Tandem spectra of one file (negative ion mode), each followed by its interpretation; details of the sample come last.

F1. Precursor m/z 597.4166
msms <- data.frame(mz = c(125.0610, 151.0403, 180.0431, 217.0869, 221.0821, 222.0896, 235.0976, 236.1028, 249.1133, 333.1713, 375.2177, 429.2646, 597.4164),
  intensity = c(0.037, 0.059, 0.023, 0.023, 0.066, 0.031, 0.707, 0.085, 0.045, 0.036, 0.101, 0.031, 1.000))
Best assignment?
Tentative composition C37H57O6-. (p = 0.51). CE 27.5.
Assigned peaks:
m/z 597.4164 C37H57O6- precursor
m/z 429.2646 C26H37O5-
m/z 375.2177 C22H31O5-
m/z 333.1713 C19H25O5-
m/z 249.1133 C14H17O4-
m/z 235.0976 C13H15O4-
m/z 221.0821 C12H13O4-
m/z 151.0403 C8H7O3-
m/z 125.0610 C7H9O2-

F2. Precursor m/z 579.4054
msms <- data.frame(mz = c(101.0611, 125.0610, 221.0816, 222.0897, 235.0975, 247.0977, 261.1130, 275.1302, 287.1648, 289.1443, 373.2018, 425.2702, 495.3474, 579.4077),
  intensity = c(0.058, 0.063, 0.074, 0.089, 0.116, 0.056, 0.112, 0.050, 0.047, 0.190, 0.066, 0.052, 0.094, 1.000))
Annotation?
Tentative formulas, best first: C37H55O5- (score 0.83, explains 100%). If right, neutral C37H56O5, [M-H]-. Assuming C37H55O5-: fragments: 495.3474 C32H47O4-, 425.2702 C27H37O4-, 373.2018 C22H29O5-, 289.1443 C17H21O4-, 287.1648 C18H23O3-, 275.1302 C16H19O4-, 261.1130 C15H17O4-, 247.0977 C14H15O4-, 235.0975 C13H15O4-, 221.0816 C12H13O4-, 125.0610 C7H9O2-, 101.0611 C5H9O2-. CE 27.5.

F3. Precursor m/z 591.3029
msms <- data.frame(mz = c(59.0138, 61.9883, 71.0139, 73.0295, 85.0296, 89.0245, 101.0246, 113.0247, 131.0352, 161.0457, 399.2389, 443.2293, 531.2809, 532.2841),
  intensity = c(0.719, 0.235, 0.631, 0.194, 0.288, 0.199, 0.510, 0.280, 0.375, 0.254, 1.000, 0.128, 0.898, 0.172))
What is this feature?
Tentative composition C28H47O13-. (p = 0.81). CE 27.5.
Assigned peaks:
m/z 531.2809 C26H43O11- (C2H4O2 lost)
m/z 443.2293 C22H35O9-
m/z 399.2389 C21H35O7-
m/z 161.0457 C6H9O5-
m/z 131.0352 C5H7O4-
m/z 113.0247 C5H5O3-
m/z 101.0246 C4H5O3-
m/z 89.0245 C3H5O3-
m/z 85.0296 C4H5O2-
m/z 73.0295 C3H5O2-
m/z 71.0139 C3H3O2-
m/z 59.0138 C2H3O2-

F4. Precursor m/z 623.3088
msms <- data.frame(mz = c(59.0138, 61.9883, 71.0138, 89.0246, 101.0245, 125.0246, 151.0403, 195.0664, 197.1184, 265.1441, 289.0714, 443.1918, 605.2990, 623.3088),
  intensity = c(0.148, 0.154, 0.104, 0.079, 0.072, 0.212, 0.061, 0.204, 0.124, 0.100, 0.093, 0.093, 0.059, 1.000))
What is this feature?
Mass differences fit H2O to 605.2990. By mass alone: 125.0246 C6H5O3-, 101.0245 C4H5O3-, 89.0246 C3H5O3-, 71.0138 C3H3O2-, 59.0138 C2H3O2-. Often a marker: 89.0246 (lactate); isomers are possible. CE 27.5.

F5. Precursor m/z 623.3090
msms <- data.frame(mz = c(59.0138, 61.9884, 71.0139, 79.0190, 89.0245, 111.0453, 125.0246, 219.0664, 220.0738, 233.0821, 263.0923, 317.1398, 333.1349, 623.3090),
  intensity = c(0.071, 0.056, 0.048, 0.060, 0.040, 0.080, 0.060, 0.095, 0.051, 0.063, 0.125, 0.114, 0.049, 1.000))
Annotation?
By mass alone: 125.0246 C6H5O3-, 111.0453 C6H7O2-, 89.0245 C3H5O3-, 79.0190 C5H3O-, 71.0139 C3H3O2-, 59.0138 C2H3O2-. Often a marker: 89.0245 (lactate); isomers are possible. CE 27.5.

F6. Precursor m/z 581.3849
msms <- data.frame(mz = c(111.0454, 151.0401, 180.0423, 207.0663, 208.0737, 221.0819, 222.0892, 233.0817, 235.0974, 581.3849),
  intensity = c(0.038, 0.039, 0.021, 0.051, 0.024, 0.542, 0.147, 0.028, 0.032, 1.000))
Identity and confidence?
Tentative composition C36H53O6-. (p = 0.52). CE 27.5.
Assigned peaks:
m/z 581.3849 C36H53O6- precursor
m/z 235.0974 C13H15O4-
m/z 233.0817 C13H13O4-
m/z 222.0892 C12H14O4-•
m/z 221.0819 C12H13O4-
m/z 207.0663 C11H11O4-
m/z 151.0401 C8H7O3-
m/z 111.0454 C6H7O2-

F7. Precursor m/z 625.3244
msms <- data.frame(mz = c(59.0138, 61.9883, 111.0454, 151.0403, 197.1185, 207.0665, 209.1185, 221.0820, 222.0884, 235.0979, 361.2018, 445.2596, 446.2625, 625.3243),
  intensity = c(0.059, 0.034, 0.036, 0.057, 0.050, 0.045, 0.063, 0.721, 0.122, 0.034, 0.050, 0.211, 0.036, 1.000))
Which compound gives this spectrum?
By mass alone: 59.0138 C2H3O2-. Tentative formulas, best first: C33H45N4O8- (score 0.17, explains 100%). CE 27.5.

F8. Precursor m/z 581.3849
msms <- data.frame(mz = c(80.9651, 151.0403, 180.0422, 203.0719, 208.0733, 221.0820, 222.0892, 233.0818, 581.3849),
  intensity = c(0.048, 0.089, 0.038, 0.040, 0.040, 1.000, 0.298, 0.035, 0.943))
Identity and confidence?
Tentative composition C36H53O6-. (p = 0.52). CE 27.5.
Assigned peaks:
m/z 581.3849 C36H53O6- precursor
m/z 222.0892 C12H14O4-•
m/z 221.0820 C12H13O4-
m/z 203.0719 C12H11O3-
m/z 151.0403 C8H7O3-

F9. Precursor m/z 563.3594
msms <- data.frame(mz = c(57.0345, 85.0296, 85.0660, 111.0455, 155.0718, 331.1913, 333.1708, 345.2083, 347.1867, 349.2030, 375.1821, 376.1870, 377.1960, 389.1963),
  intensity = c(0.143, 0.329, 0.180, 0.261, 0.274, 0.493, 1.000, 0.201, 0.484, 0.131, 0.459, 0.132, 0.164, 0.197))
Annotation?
Tentative composition C32H51O8-. (p = 0.79). CE 27.5.
Assigned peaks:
m/z 389.1963 C22H29O6-
m/z 377.1960 C21H29O6-
m/z 375.1821 C21H27O6-
m/z 349.2030 C20H29O5-
m/z 347.1867 C20H27O5-
m/z 345.2083 C21H29O4-
m/z 333.1708 C19H25O5-
m/z 331.1913 C20H27O4-
m/z 155.0718 C8H11O3-
m/z 111.0455 C6H7O2-
m/z 85.0660 C5H9O-
m/z 85.0296 C4H5O2-
m/z 57.0345 C3H5O-

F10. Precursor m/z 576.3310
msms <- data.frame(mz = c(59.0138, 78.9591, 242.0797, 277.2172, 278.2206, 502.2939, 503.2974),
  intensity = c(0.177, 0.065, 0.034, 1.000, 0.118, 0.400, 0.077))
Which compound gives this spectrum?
Ion C28H51NO9P-, likely [M+CH3COO]- of C26H48NO7P; structure open. (p = 0.85). CE 27.5.
Assigned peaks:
m/z 502.2939 C25H45NO7P- (C3H6O2 lost)
m/z 277.2172 C18H29O2-
m/z 78.9591 O3P-
m/z 59.0138 C2H3O2-

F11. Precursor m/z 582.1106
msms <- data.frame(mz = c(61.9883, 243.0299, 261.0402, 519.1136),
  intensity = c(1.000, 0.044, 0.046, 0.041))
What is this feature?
Tentative formulas, best first: C24H24NO16- (score 0.56, explains 100%); C35H21NO6P- (score 0.11, explains 100%). Assuming C24H24NO16-: assigned ions: 261.0402 C13H9O6-, 243.0299 C13H7O5-. CE 27.5.

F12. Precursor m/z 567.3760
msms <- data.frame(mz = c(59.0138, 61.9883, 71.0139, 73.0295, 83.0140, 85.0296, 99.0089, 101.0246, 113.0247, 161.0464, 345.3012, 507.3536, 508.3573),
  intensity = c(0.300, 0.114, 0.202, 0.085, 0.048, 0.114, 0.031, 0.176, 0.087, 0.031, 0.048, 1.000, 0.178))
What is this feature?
Tentative composition C28H55O11-. (p = 0.82). CE 27.5.
Assigned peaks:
m/z 507.3536 C26H51O9- (C2H4O2 lost)
m/z 345.3012 C20H41O4-
m/z 113.0247 C5H5O3-
m/z 101.0246 C4H5O3-
m/z 85.0296 C4H5O2-
m/z 83.0140 C4H3O2-
m/z 73.0295 C3H5O2-
m/z 71.0139 C3H3O2-
m/z 59.0138 C2H3O2-

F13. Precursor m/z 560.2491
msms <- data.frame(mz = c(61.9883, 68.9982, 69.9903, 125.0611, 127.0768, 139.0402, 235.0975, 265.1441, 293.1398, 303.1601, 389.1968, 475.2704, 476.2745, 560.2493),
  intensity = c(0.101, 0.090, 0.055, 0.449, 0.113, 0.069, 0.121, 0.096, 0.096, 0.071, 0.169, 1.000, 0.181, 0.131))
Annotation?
By mass alone: 139.0402 C7H7O3-, 127.0768 C7H11O2-, 125.0611 C7H9O2-. CE 27.5.

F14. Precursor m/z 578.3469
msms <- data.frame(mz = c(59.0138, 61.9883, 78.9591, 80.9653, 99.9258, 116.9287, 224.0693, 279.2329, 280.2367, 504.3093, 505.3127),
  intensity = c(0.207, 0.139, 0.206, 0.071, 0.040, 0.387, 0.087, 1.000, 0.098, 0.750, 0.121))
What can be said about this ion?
Tentative composition C28H53NO9P-. (p = 0.90). CE 27.5.
Assigned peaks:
m/z 504.3093 C25H47NO7P- (C3H6O2 lost)
m/z 279.2329 C18H31O2-
m/z 224.0693 C7H15NO5P-
m/z 78.9591 O3P-
m/z 59.0138 C2H3O2-

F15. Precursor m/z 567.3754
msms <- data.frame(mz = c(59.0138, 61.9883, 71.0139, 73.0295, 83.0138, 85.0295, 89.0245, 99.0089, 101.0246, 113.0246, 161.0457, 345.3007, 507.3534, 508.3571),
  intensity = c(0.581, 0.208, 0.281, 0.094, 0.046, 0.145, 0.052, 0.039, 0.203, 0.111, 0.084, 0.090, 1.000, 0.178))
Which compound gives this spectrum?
Tentative composition C28H55O11-. (p = 0.82). CE 27.5.
Assigned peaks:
m/z 507.3534 C26H51O9- (C2H4O2 lost)
m/z 345.3007 C20H41O4-
m/z 161.0457 C6H9O5-
m/z 113.0246 C5H5O3-
m/z 101.0246 C4H5O3-
m/z 89.0245 C3H5O3-
m/z 85.0295 C4H5O2-
m/z 83.0138 C4H3O2-
m/z 73.0295 C3H5O2-
m/z 71.0139 C3H3O2-
m/z 59.0138 C2H3O2-

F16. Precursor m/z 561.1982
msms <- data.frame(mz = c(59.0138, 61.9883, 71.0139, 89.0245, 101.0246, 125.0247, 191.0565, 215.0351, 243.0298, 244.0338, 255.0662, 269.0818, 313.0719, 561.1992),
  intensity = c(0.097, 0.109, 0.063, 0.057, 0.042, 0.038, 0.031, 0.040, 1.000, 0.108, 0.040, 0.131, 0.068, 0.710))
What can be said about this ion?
By mass alone: 89.0245 C3H5O3-, 71.0139 C3H3O2-, 59.0138 C2H3O2-. Tentative formulas, best first: C29H29N4O8- (score 0.15, explains 100%). CE 27.5.

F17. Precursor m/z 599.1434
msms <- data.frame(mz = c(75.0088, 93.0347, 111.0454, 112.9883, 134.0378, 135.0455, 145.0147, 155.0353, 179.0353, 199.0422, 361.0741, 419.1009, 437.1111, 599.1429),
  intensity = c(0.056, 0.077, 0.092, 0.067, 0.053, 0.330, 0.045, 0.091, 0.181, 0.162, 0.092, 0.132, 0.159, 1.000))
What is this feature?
By mass alone: 155.0353 C7H7O4-, 145.0147 C5H5O5-, 111.0454 C6H7O2-, 93.0347 C6H5O-, 75.0088 C2H3O3-. Often a marker: 93.0347 (phenolate); isomers are possible. CE 27.5.

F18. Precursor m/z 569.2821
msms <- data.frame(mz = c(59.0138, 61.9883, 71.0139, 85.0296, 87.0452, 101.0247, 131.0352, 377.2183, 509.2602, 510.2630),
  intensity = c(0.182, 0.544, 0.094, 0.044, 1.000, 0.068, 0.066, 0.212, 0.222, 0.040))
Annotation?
Tentative composition C25H45O14-. (p = 0.82). CE 27.5.
Assigned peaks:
m/z 509.2602 C23H41O12- (C2H4O2 lost)
m/z 377.2183 C18H33O8-
m/z 131.0352 C5H7O4-
m/z 101.0247 C4H5O3-
m/z 87.0452 C4H7O2-
m/z 85.0296 C4H5O2-
m/z 71.0139 C3H3O2-
m/z 59.0138 C2H3O2-

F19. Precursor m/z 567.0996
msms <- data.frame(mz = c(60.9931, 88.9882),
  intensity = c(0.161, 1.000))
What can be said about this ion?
Tentative formulas, best first: C25H19N4O12- (score 0.09, explains 94%). CE 27.5.

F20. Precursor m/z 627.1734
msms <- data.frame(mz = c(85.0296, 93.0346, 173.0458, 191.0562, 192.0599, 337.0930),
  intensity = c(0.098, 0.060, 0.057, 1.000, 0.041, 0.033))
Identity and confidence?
By mass alone: 93.0346 C6H5O-, 85.0296 C4H5O2-. Tentative formulas, best first: C31H31O14- (score 0.33, explains 95%). CE 27.5.

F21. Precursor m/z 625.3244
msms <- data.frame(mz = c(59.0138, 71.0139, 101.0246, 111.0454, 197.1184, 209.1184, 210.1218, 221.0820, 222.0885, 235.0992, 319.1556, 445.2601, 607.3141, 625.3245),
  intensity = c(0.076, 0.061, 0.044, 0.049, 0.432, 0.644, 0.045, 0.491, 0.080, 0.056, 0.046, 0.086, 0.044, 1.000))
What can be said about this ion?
By mass alone: 111.0454 C6H7O2-, 101.0246 C4H5O3-, 71.0139 C3H3O2-, 59.0138 C2H3O2-. Tentative formulas, best first: C33H45N4O8- (score 0.17, explains 100%). CE 27.5.

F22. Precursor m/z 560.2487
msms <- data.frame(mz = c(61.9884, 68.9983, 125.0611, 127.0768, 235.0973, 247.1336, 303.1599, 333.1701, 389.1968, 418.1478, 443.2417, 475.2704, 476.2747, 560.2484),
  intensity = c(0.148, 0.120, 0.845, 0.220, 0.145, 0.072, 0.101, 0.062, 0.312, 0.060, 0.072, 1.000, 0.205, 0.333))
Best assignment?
By mass alone: 127.0768 C7H11O2-, 125.0611 C7H9O2-. CE 27.5.

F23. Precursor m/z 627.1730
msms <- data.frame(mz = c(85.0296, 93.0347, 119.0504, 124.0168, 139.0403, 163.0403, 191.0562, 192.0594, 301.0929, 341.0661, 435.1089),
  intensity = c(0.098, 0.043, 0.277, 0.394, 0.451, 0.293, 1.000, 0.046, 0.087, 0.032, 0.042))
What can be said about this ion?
By mass alone: 139.0403 C7H7O3-, 85.0296 C4H5O2-. Tentative formulas, best first: C31H31O14- (score 0.44, explains 94%). CE 27.5.

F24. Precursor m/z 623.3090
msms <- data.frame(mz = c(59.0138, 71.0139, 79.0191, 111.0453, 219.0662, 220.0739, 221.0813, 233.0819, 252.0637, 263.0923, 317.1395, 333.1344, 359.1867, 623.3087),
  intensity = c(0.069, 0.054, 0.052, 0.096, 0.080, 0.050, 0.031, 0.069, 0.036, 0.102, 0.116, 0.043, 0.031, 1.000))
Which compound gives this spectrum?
By mass alone: 111.0453 C6H7O2-, 79.0191 C5H3O-, 71.0139 C3H3O2-, 59.0138 C2H3O2-. Tentative formulas, best first: C32H47O12- (score 0.17, explains 96%). CE 27.5.

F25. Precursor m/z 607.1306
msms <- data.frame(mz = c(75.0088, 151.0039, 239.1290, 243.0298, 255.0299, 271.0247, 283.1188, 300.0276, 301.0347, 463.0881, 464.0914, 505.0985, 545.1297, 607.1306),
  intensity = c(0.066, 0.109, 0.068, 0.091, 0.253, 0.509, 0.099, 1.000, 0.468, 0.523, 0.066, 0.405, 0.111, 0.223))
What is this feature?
[M-H]- of C27H28O16; a weak lead is CC(O)(CC(=O)O)CC(=O)OCC1OC(Oc2c(-c3ccc(O)c(O)c3)oc3cc(O)cc(O)c3c2=O)C(O)C(O)C1O or something close to it. (p = 0.52). CE 27.5.
Candidates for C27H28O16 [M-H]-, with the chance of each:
CC(O)(CC(=O)O)CC(=O)OCC1OC(Oc2c(-c3ccc(O)c(O)c3)oc3cc(O)cc(O)c3c2=O)C(O)C(O)C1O: 29%
something else: 71%
Assigned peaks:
m/z 607.1306 C27H27O16- precursor
m/z 545.1297 C26H25O13- (CH2O3 lost)
m/z 505.0985 C23H21O13-
m/z 463.0881 C21H19O12-
m/z 301.0347 C15H9O7-
m/z 300.0276 C15H8O7-•
m/z 283.1188 C14H19O6-
m/z 243.0298 C13H7O5-
m/z 239.1290 C13H19O4-
m/z 75.0088 C2H3O3-

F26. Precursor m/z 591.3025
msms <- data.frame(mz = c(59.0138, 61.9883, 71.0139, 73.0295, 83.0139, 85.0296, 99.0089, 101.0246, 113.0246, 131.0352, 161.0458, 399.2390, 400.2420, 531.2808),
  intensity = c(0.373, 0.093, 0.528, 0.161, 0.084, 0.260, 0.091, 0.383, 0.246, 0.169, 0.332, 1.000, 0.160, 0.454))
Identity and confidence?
Ion C28H47O13-, likely [M+CH3COO]- of C26H44O11; structure open. (p = 0.81). CE 27.5.
Assigned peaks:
m/z 531.2808 C26H43O11- (C2H4O2 lost)
m/z 399.2390 C21H35O7-
m/z 161.0458 C6H9O5-
m/z 131.0352 C5H7O4-
m/z 113.0246 C5H5O3-
m/z 101.0246 C4H5O3-
m/z 99.0089 C4H3O3-
m/z 85.0296 C4H5O2-
m/z 83.0139 C4H3O2-
m/z 73.0295 C3H5O2-
m/z 71.0139 C3H3O2-
m/z 59.0138 C2H3O2-

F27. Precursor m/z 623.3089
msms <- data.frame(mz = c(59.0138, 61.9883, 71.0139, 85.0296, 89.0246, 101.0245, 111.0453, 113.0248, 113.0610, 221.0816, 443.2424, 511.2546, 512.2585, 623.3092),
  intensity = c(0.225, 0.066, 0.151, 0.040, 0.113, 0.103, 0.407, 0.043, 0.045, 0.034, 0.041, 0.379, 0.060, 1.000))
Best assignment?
By mass alone: 113.0610 C6H9O2-, 113.0248 C5H5O3-, 111.0453 C6H7O2-, 101.0245 C4H5O3-, 89.0246 C3H5O3-, 85.0296 C4H5O2-, 71.0139 C3H3O2-, 59.0138 C2H3O2-. Often a marker: 89.0246 (lactate); isomers are possible. CE 27.5.

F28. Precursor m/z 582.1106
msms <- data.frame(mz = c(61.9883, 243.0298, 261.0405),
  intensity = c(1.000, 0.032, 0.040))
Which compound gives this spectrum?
Tentative formulas, best first: C24H24NO16- (score 0.49, explains 100%); C35H21NO6P- (score 0.15, explains 100%). CE 27.5.

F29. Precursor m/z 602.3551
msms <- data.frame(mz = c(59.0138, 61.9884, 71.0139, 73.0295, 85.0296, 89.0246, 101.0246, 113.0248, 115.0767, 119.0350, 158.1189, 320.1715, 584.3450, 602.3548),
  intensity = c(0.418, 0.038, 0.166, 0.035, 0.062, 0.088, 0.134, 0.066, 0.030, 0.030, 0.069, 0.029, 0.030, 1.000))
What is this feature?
Tentative formulas, best first: C30H52NO11- (score 0.63, explains 100%). If right, neutral C30H53NO11, [M-H]-. Assuming C30H52NO11-: fragments: 584.3450 C30H50NO10-, 320.1715 C14H26NO7-, 158.1189 C8H16NO2-, 119.0350 C4H7O4-, 115.0767 C6H11O2-, 113.0248 C5H5O3-, 101.0246 C4H5O3-, 89.0246 C3H5O3-, 85.0296 C4H5O2-, 73.0295 C3H5O2-, 71.0139 C3H3O2-, 59.0138 C2H3O2-. CE 27.5.

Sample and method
Source given for the study: Hypericum longistylum
Mass spectrometer: Q Exactive
Study: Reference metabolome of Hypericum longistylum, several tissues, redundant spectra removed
